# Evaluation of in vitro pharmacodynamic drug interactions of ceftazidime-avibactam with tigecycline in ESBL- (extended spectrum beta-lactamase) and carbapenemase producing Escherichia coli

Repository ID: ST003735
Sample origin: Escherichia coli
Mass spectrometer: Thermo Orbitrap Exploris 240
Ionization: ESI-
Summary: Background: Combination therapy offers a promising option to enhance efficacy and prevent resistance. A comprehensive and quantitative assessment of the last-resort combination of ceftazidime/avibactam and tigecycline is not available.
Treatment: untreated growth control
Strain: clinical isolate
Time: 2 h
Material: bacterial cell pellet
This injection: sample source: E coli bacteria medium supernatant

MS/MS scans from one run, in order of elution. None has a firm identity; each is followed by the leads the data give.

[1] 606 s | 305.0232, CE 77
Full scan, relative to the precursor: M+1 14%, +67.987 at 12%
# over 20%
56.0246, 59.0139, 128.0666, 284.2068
Likely salt cluster ion: C8H12O8Na3-. This scan alone may not settle the call.

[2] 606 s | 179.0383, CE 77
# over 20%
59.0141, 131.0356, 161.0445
Likely formula C6H12O4S ([M-H]-, ion C6H11O4S-). The spectrum may be mixed.
Fragment ions: 131.0356 C5H7O4- (CH4S lost); 59.0141 C2H3O2- (C4H8O2S lost)
Possible structures for C6H12O4S [M-H]- (probability): 2-(hydroxymethyl)-4-methoxy-5-sulfanyloxolan-3-ol, COC1C(S)OC(CO)C1O (7%); 5-(hydroxymethyl)-3-methylsulfanyloxolane-2,4-diol, CSC1C(O)OC(CO)C1O (4%); other (89%)

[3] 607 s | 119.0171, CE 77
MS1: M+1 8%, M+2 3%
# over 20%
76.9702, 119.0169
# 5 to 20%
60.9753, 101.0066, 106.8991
Best ion formula, uncertain: C4H7O2S-.
Fragment ions: 119.0169 C4H7O2S- (precursor); 101.0066 C4H5OS- (H2O lost); 76.9702 CHO2S- (C3H6 lost); 60.9753 CHOS- (C3H6O lost)
